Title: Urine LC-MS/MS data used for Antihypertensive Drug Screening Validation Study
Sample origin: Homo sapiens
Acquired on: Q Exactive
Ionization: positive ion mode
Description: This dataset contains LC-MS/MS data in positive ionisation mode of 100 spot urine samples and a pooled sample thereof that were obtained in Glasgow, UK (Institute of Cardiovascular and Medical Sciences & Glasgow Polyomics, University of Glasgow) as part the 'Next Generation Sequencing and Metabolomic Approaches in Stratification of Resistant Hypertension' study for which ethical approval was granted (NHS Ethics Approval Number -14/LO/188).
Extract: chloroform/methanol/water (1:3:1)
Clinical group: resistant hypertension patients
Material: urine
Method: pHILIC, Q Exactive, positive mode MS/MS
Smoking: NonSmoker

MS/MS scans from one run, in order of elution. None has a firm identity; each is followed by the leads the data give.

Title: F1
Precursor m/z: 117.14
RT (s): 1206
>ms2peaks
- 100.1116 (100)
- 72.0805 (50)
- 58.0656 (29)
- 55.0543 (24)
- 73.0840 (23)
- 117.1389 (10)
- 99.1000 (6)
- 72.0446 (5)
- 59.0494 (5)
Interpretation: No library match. No confident formula. Fragments with one fitting formula: 100.1116 C6H14N+, 72.0805 C4H10N+, 58.0656 C3H8N+.

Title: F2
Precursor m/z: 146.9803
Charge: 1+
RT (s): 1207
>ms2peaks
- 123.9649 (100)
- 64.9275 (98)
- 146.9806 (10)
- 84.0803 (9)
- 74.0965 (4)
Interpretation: Reads as inorganic or metal-containing ion. Estimated probability 0.80.

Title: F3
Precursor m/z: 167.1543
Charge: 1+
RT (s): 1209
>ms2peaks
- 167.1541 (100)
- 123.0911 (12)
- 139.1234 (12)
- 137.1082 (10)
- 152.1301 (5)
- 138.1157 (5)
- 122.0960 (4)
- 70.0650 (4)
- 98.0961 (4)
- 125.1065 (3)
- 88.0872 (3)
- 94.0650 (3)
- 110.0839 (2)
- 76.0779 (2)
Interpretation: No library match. No confident formula. Fragments with one fitting formula: 139.1234 C8H15N2+, 122.0960 C8H12N+, 98.0961 C6H12N+, 94.0650 C6H8N+, 70.0650 C4H8N+.

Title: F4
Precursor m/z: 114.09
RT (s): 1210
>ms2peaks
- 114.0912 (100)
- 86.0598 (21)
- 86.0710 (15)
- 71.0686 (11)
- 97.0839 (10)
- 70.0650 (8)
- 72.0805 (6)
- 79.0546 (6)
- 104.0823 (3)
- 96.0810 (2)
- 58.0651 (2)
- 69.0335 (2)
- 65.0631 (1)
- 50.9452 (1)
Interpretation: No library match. No confident formula. Fragments with one fitting formula: 96.0810 C6H10N+, 86.0710 C3H8N3+, 86.0598 C4H8NO+, 72.0805 C4H10N+, 70.0650 C4H8N+, 69.0335 C4H5O+, 58.0651 C3H8N+.

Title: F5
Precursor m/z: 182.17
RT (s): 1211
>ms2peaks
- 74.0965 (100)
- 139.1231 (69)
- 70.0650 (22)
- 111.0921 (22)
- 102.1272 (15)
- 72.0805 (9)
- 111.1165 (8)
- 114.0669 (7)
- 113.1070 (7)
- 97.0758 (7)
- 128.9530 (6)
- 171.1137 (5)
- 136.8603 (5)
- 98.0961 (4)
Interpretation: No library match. No confident formula.

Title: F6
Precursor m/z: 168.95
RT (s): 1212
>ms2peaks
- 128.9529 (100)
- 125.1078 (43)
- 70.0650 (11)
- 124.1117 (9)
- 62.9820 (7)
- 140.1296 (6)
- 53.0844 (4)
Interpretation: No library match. No confident formula.

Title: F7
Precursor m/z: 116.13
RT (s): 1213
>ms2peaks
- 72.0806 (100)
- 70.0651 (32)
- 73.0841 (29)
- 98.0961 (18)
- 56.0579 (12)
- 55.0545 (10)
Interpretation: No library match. No confident formula. Fragments with one fitting formula: 72.0806 C4H10N+.

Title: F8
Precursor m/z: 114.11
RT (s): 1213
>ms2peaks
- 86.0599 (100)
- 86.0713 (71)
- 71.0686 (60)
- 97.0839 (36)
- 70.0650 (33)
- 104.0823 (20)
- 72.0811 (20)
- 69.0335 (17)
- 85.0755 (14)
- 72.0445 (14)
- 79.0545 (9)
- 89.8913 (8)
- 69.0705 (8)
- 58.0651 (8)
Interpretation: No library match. No confident formula.
